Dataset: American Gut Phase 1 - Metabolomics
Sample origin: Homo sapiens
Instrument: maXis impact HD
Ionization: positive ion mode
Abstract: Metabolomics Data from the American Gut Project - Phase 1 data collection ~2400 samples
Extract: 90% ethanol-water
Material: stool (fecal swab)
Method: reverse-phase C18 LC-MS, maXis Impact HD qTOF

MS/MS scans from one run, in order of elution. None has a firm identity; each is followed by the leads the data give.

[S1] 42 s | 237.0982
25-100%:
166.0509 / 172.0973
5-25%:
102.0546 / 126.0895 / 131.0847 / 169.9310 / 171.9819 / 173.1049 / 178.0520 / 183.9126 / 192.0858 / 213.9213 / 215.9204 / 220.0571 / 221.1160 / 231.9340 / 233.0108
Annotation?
By mass alone: 172.0973 C8H14NO3+, 102.0546 C4H8NO2+.

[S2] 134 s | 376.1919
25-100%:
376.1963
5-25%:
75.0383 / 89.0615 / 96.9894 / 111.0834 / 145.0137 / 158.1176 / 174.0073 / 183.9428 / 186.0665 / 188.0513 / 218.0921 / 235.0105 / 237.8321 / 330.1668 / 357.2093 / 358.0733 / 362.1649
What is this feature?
By mass alone: 158.1176 C8H16NO2+, 145.0137 C5H5O5+.

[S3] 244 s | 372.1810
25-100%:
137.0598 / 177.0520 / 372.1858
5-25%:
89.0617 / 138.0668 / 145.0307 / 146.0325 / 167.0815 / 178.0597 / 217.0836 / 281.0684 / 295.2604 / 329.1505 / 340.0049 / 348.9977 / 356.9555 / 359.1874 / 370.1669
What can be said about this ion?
Tentative composition C21H26NO5+.

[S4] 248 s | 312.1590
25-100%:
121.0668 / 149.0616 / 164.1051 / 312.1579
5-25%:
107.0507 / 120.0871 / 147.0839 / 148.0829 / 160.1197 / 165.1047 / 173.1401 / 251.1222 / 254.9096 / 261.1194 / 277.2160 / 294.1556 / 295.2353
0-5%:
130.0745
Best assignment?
Composition C19H22NO3+; not identified further. A better scan would help confirm this.

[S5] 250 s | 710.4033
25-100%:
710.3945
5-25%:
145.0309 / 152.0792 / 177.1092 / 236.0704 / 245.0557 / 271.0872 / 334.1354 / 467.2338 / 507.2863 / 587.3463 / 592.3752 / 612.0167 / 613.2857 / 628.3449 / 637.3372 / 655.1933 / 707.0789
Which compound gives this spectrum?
No confident match or formula.

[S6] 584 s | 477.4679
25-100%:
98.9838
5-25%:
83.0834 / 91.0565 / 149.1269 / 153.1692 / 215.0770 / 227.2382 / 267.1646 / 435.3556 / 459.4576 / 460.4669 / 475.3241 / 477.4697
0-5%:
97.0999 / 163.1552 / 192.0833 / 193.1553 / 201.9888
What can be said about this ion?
Tentative composition C32H61O2+. This ion alone may not settle the call. Some main peaks are unassigned, so the spectrum may be mixed.
